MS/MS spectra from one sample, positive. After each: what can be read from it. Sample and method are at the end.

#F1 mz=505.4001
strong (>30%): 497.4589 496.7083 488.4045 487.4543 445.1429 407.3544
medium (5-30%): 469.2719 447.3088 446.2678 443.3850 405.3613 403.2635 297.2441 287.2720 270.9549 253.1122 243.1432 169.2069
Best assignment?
Ion formula probably C30H53N2O4+. A better scan would help confirm this. Retention time: 1389 s.

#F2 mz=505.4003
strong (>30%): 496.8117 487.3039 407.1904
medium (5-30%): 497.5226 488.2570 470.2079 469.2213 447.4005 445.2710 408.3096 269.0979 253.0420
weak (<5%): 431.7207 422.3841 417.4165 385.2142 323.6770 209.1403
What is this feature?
Ion formula probably C30H53N2O4+. A better scan would help confirm this. Retention time: 1451 s.

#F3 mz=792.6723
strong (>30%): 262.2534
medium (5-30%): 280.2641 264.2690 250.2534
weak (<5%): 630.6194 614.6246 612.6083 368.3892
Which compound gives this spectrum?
Tentatively the lipid HexCer 42:2;O2 (C48H91NO8, [M+H-H2O]+). (p = 0.61). Retention time: 1415 s.
Peaks:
250.2534 = C17H32N+
262.2534 = C18H32N+
264.2690 = C18H34N+
280.2641 = C18H34NO+
614.6246 = C42H80NO+ (C6H10O6 lost)

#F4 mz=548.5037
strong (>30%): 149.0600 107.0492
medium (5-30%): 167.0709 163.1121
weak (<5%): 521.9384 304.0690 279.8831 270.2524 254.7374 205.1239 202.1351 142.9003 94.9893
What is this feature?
Likely Irganox 1076, CCCCCCCCCCCCCCCCCCOC(=O)CCc1cc(C(C)(C)C)c(O)c(C(C)(C)C)c1 or a close isomer (C35H62O3, [M+NH4]+). Likely class: Fatty Acyls. (p = 0.81). Retention time: 1400 s.
Peaks:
107.0492 = C7H7O+
149.0600 = C9H9O2+
163.1121 = C11H15O+
167.0709 = C9H11O3+
Structure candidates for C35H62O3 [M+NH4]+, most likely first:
0.81 Irganox 1076, CCCCCCCCCCCCCCCCCCOC(=O)CCc1cc(C(C)(C)C)c(O)c(C(C)(C)C)c1
0.19 other

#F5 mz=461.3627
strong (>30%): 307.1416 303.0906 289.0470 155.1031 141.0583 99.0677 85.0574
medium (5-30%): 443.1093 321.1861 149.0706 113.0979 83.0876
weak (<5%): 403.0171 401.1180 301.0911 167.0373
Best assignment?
Ion formula C29H49O4+; adduct and structure open. A better scan would help confirm this. Some main peaks are unassigned, so the spectrum may be mixed. Retention time: 1439 s.

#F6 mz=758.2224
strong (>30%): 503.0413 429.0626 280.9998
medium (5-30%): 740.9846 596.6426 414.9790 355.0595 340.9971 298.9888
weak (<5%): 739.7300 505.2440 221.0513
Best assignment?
Reads as siloxane background ion. A better scan would help confirm this. (p = 0.93). Retention time: 1368 s.

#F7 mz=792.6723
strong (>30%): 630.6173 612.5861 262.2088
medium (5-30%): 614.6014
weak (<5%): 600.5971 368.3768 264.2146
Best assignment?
Tentatively the lipid HexCer 42:2;O2 (C48H91NO8, [M+H-H2O]+). (p = 0.69). Retention time: 1415 s.
Peaks:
612.5861 = C42H76O2+•
614.6014 = C42H78O2+•
630.6173 = C42H80NO2+ (C6H10O5 lost)

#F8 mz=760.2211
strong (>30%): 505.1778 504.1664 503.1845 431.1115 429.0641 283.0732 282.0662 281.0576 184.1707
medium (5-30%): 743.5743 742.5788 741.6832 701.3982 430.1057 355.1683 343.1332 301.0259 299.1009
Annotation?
Reads as siloxane background ion. A better scan would help confirm this. (p = 0.93). Retention time: 1369 s.

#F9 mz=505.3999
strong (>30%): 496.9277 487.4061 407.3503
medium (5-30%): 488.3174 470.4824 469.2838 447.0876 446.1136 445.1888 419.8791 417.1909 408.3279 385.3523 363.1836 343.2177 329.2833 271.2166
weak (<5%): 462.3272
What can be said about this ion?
Ion formula probably C30H53N2O4+. A better scan would help confirm this. Retention time: 1406 s.

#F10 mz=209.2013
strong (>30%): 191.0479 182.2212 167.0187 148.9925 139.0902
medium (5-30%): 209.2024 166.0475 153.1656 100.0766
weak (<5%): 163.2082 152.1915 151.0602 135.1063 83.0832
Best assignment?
Ion formula C13H25N2+; adduct and structure open. A better scan would help confirm this. Some main peaks are unassigned, so the spectrum may be mixed. Retention time: 1418 s.

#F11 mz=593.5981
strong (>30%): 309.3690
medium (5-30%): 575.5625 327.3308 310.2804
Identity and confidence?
Ion formula probably C38H77N2O2+. A better scan would help confirm this. Some main peaks are unassigned, so the spectrum may be mixed. Retention time: 1429 s.

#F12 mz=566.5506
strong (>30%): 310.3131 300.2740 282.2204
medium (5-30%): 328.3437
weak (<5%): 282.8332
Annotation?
Ion formula probably C36H72NO3+. Retention time: 1409 s.

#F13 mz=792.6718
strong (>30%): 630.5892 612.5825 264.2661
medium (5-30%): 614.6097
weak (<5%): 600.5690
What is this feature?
Probably HexCer 42:2;O2, C48H91NO8, as [M+H-H2O]+. A better scan would help confirm this. (p = 0.78). Retention time: 1404 s.
Peaks:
612.5825 = C42H76O2+•
614.6097 = C38H80NO4+ (C10H10O3 lost)

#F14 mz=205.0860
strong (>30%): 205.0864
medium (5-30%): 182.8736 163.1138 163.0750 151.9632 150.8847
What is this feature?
Ion formula probably C12H13O3+. Retention time: 1370 s.

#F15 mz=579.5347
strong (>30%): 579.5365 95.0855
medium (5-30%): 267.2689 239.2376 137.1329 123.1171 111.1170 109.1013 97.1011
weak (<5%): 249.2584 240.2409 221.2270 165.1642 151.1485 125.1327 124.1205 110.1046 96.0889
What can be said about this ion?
Ion formula probably C37H71O4+. Retention time: 1441 s.
Peaks:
95.0855 = C7H11+
97.1011 = C7H13+
109.1013 = C8H13+
111.1170 = C8H15+
123.1171 = C9H15+
125.1327 = C9H17+
137.1329 = C10H17+
151.1485 = C11H19+
165.1642 = C12H21+
221.2270 = C16H29+
239.2376 = C16H31O+
249.2584 = C18H33+
267.2689 = C18H35O+
579.5365 = C37H71O4+ precursor

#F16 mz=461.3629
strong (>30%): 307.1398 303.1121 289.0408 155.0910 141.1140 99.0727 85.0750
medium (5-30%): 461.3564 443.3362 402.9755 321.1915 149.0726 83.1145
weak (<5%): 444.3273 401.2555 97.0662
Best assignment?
Ion formula C29H49O4+; adduct and structure open. A better scan would help confirm this. Some main peaks are unassigned, so the spectrum may be mixed. Retention time: 1372 s.

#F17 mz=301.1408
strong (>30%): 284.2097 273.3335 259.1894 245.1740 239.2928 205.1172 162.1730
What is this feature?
Ion formula probably C16H22NaO4+. This ion alone may not settle the call. Retention time: 1389 s.

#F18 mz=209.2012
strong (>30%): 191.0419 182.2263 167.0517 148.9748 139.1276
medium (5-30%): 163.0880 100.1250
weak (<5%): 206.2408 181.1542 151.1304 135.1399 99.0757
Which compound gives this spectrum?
Ion formula C13H25N2+; adduct and structure open. A better scan would help confirm this. Some main peaks are unassigned, so the spectrum may be mixed. Retention time: 1438 s.

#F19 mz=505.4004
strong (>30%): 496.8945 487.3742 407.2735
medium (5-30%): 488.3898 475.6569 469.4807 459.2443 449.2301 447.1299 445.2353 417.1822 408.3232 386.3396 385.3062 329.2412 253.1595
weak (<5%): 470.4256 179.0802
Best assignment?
Ion formula probably C30H53N2O4+. A better scan would help confirm this. Some main peaks are unassigned, so the spectrum may be mixed. Retention time: 1415 s.

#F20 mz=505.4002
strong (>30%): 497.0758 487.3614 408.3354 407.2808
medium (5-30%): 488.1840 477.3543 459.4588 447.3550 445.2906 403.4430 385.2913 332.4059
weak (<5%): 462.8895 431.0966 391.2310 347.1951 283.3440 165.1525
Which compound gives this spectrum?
Ion formula probably C30H53N2O4+. A better scan would help confirm this. Retention time: 1374 s.

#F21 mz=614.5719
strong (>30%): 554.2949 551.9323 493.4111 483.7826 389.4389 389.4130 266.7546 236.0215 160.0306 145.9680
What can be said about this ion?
Ion formula probably C37H76NO5+. A better scan would help confirm this. Retention time: 1444 s.

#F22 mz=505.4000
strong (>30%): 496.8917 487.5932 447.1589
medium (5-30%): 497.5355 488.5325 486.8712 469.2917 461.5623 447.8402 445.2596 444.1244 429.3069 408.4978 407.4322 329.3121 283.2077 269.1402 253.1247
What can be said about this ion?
Ion formula probably C30H53N2O4+. A better scan would help confirm this. Retention time: 1436 s.

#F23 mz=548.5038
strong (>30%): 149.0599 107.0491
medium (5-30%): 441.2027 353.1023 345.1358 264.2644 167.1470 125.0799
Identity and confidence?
Likely Irganox 1076, CCCCCCCCCCCCCCCCCCOC(=O)CCc1cc(C(C)(C)C)c(O)c(C(C)(C)C)c1 or a close isomer (C35H62O3, [M+NH4]+). Likely class: Fatty Acyls. A better scan would help confirm this. (p = 0.78). Retention time: 1393 s.
Peaks:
107.0491 = C7H7O+
149.0599 = C9H9O2+
Structure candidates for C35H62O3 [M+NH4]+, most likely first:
0.78 Irganox 1076, CCCCCCCCCCCCCCCCCCOC(=O)CCc1cc(C(C)(C)C)c(O)c(C(C)(C)C)c1
0.22 other

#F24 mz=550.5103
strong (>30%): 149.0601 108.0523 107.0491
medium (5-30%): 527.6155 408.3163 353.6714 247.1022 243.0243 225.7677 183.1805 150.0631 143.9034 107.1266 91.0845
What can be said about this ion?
Ion formula C35H66NO3+; adduct and structure open. The selected precursor is its M+2 isotope peak. Retention time: 1398 s.

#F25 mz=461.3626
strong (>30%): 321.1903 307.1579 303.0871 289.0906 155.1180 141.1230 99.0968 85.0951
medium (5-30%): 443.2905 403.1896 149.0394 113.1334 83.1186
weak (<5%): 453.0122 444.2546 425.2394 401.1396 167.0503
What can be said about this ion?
Ion formula C29H49O4+; adduct and structure open. A better scan would help confirm this. Some main peaks are unassigned, so the spectrum may be mixed. Retention time: 1430 s.

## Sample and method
Organism: Homo sapiens
Mass spectrometer: LTQ Velos ETD
Sample metadata: material: cerebrospinal fluid; clinical group: reference population (no known metabolic disease); method: lipidomics LC-MS/MS positive mode
Study: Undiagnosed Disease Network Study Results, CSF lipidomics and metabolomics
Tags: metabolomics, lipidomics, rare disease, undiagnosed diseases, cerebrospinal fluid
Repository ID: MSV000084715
